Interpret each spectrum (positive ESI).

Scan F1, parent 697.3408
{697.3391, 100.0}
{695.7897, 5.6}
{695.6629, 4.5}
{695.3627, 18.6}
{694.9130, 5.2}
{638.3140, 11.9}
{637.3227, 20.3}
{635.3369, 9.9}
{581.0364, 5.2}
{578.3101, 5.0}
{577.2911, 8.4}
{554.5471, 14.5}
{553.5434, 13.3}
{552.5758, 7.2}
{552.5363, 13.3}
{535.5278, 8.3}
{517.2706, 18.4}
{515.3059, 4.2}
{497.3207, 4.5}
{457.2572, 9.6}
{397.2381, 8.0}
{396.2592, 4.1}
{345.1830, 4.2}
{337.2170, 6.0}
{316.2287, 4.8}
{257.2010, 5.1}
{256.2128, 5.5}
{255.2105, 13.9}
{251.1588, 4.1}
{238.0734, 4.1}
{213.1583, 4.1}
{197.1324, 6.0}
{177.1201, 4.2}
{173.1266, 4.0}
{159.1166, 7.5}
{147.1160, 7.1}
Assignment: Ion formula probably C33H54NaO14+. Retention time: 6.1 min.

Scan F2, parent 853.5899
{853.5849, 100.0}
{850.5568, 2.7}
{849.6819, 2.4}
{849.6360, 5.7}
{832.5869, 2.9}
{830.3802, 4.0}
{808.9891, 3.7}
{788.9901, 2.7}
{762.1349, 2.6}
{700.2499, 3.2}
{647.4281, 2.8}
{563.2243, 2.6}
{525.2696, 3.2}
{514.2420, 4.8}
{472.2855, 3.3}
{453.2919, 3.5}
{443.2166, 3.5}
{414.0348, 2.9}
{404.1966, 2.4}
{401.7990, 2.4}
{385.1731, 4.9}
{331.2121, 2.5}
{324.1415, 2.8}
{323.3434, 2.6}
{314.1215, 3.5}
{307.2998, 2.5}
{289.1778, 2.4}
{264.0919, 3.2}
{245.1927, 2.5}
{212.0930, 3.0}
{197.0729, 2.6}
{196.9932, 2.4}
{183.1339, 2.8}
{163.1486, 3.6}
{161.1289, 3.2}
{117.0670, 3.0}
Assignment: Ion formula probably C42H86NaO15+. This ion alone may not settle the call. Retention time: 6.1 min.

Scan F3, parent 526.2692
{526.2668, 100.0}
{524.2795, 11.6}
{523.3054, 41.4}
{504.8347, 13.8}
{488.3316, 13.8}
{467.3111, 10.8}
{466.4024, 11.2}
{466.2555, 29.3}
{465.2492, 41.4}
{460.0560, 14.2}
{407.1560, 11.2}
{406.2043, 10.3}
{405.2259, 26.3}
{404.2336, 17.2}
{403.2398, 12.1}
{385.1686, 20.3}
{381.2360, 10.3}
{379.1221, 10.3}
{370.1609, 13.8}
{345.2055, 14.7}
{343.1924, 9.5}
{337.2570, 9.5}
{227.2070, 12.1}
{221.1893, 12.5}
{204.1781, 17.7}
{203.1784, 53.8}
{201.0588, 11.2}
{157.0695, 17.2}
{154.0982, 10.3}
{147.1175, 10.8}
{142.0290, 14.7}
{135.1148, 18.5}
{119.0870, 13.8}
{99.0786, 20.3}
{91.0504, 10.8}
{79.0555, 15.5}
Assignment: By mass alone: 147.1175 C11H15+. Retention time: 6.1 min.

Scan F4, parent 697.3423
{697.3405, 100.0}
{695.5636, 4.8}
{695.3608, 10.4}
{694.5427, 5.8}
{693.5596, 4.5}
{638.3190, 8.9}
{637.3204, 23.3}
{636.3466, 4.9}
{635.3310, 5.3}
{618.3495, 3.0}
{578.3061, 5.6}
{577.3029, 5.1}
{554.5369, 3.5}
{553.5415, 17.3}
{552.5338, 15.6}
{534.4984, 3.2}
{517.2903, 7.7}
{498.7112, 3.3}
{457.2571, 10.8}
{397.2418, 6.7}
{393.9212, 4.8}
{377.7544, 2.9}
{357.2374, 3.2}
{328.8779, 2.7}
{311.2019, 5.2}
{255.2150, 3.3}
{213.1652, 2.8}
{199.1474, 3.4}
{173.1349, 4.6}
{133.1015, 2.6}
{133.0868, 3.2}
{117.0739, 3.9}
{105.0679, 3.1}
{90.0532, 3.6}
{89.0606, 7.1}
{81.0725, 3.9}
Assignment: Ion formula probably C33H54NaO14+. A better scan would help confirm this. Retention time: 6.1 min.

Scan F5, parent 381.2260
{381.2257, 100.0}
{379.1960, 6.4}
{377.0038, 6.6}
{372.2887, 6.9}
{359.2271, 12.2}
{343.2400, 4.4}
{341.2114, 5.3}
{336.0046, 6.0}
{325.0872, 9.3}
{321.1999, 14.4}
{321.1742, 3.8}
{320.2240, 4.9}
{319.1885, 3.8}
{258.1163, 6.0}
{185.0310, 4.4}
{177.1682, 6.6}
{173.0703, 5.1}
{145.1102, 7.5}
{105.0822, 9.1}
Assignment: Ion formula probably C19H34NaO6+. A better scan would help confirm this. Retention time: 6.1 min.

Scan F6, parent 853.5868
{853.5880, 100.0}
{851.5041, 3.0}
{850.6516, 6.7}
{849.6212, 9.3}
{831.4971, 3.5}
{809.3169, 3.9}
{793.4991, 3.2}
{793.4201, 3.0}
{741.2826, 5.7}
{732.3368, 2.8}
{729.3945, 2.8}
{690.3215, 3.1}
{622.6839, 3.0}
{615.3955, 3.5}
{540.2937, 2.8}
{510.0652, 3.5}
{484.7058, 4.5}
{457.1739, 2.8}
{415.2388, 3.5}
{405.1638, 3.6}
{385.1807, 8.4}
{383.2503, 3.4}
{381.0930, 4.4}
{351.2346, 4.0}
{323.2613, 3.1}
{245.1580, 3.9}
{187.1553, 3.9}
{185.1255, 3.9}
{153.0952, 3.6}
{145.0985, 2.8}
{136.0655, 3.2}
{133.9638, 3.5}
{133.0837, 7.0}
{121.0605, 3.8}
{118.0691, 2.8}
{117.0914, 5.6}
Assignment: Ion formula probably C42H86NaO15+. This ion alone may not settle the call. Retention time: 6.1 min.

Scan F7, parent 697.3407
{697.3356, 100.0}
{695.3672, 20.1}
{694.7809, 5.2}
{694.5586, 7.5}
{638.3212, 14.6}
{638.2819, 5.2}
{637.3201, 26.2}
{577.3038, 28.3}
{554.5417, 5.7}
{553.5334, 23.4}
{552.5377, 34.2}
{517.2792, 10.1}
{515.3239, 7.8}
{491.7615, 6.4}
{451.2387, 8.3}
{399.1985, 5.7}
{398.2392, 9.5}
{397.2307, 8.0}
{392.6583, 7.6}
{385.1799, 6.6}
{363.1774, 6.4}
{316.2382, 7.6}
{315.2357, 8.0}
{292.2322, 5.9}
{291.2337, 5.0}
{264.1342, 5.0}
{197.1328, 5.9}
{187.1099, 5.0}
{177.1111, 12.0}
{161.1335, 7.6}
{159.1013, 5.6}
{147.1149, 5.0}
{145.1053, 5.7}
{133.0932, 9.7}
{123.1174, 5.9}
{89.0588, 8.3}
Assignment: Ion formula probably C33H54NaO14+. A better scan would help confirm this. Retention time: 6.1 min.

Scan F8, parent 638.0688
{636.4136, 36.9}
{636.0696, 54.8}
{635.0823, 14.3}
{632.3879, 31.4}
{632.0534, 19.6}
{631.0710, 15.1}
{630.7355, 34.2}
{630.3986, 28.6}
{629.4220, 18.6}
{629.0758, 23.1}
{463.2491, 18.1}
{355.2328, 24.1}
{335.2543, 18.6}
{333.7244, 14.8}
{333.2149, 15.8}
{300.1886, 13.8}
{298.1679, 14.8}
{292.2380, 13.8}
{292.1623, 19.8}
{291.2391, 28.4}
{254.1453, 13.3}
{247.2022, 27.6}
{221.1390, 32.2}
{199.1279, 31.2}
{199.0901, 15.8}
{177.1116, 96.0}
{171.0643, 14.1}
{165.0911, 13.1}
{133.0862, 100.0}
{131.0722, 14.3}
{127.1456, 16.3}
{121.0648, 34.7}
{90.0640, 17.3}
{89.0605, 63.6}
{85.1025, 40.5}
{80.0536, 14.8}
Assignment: By mass alone: 133.0862 C6H13O3+, 121.0648 C8H9O+, 89.0605 C4H9O2+. Retention time: 6.1 min.

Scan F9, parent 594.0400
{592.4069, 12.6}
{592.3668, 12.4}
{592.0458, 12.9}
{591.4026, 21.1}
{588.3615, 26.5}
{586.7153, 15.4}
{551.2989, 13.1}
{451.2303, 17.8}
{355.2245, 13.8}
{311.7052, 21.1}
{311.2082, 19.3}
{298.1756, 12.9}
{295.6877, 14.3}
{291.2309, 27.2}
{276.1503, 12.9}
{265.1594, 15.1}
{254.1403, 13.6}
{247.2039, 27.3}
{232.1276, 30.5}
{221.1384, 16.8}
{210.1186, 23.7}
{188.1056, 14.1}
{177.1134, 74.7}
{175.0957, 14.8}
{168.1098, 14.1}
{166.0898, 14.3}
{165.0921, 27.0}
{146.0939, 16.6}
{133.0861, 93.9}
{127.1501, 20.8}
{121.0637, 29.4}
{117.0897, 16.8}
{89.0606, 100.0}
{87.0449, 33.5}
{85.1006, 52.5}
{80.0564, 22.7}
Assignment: By mass alone: 133.0861 C6H13O3+, 85.1006 C6H13+. Retention time: 6.1 min.

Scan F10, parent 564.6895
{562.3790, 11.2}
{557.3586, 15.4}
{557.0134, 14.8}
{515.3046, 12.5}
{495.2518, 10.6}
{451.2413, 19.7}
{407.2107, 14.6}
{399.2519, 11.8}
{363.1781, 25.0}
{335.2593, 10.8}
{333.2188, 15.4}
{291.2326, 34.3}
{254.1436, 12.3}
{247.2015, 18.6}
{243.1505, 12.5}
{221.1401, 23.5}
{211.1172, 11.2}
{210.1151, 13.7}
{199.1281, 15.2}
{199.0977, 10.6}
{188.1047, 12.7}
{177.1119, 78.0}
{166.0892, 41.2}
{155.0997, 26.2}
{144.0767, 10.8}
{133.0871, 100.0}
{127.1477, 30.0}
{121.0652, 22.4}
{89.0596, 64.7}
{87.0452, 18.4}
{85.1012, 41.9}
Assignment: By mass alone: 127.1477 C9H19+, 121.0652 C8H9O+, 89.0596 C4H9O2+, 85.1012 C6H13+. Retention time: 6.2 min.

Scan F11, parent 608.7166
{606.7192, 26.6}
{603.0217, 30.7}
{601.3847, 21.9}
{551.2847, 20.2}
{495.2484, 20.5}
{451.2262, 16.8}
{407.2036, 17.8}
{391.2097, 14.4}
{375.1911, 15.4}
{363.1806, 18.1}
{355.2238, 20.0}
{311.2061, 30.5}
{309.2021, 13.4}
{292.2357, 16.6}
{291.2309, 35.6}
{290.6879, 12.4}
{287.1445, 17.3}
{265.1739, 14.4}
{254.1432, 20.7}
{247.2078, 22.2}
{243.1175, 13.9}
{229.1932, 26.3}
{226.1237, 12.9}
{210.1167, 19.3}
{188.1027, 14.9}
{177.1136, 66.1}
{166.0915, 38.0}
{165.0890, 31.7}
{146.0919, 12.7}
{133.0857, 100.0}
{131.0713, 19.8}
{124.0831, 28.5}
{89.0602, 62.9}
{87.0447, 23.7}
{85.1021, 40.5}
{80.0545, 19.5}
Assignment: By mass alone: 89.0602 C4H9O2+, 87.0447 C4H7O2+. Retention time: 6.2 min.

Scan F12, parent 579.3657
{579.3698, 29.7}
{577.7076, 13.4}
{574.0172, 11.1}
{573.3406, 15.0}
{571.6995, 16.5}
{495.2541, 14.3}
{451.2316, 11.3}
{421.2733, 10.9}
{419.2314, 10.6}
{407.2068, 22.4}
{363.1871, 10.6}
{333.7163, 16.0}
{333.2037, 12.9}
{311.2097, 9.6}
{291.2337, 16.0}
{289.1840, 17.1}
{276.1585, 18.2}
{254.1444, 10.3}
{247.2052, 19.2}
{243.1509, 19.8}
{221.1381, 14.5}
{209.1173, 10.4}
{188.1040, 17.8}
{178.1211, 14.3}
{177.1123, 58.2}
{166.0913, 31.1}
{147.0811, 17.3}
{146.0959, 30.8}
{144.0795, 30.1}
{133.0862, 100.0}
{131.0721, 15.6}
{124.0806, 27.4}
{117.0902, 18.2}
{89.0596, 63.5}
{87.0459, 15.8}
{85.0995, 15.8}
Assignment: By mass alone: 146.0959 C10H12N+, 133.0862 C6H13O3+, 89.0596 C4H9O2+. Retention time: 6.2 min.

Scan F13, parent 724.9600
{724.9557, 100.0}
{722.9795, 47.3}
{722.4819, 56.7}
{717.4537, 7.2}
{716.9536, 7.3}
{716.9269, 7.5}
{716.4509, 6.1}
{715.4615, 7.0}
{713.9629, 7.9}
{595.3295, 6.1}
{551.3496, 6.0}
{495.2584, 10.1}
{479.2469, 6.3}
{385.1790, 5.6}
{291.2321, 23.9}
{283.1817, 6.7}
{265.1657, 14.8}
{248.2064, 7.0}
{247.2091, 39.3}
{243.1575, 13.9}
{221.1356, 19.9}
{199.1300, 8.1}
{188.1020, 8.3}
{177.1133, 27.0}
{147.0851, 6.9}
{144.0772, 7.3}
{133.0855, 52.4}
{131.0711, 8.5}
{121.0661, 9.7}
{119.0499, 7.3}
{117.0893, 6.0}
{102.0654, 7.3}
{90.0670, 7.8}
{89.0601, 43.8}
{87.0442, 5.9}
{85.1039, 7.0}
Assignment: By mass alone: 102.0654 C3H8N3O+, 89.0601 C4H9O2+, 87.0442 C4H7O2+. Retention time: 6.2 min.

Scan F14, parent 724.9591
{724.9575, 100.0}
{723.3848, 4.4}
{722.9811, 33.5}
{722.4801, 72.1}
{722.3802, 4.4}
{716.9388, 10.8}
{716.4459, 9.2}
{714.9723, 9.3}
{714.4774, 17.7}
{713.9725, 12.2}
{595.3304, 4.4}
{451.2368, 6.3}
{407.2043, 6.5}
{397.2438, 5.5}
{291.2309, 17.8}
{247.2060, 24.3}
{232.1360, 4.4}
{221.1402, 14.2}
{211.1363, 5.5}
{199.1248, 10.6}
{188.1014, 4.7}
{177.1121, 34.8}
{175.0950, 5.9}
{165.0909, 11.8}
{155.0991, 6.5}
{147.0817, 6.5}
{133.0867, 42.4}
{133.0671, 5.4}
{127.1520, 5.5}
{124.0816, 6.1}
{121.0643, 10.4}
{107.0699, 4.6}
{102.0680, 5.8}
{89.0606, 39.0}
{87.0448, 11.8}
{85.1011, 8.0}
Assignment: By mass alone: 133.0867 C6H13O3+, 107.0699 C4H11O3+, 87.0448 C4H7O2+, 85.1011 C6H13+. Retention time: 6.2 min.

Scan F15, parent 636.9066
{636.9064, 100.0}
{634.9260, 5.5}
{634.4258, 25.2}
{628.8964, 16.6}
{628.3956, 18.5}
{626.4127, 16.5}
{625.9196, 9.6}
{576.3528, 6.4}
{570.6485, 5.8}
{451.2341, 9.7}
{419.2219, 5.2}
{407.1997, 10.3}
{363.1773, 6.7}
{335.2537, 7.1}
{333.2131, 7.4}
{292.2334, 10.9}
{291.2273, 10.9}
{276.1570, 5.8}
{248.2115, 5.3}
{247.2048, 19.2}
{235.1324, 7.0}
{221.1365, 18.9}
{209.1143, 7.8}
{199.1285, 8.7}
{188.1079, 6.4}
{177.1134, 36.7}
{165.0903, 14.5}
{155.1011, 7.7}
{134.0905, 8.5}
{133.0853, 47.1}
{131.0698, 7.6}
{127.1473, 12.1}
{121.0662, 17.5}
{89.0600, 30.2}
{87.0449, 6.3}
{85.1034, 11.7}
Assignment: By mass alone: 127.1473 C9H19+, 89.0600 C4H9O2+, 87.0449 C4H7O2+. Retention time: 6.2 min.

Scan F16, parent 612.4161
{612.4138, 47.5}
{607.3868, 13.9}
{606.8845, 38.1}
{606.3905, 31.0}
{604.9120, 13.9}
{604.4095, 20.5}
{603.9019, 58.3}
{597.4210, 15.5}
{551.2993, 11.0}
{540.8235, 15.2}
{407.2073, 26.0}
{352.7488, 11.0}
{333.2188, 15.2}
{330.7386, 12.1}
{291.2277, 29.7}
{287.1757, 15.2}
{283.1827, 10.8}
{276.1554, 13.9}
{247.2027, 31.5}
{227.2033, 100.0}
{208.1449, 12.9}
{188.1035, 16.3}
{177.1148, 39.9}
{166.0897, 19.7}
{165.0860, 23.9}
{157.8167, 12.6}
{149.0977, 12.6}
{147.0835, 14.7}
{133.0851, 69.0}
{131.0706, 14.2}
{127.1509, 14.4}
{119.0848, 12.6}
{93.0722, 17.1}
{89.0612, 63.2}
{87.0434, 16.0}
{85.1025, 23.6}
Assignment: By mass alone: 131.0706 C6H11O3+, 119.0848 C9H11+, 87.0434 C4H7O2+. Retention time: 6.3 min.

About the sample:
Sample origin: Homo sapiens
Mass spectrometer: maXis
Study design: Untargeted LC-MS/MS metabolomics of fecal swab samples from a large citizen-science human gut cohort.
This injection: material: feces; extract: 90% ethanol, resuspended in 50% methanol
Study: AmericanGut3K dataset
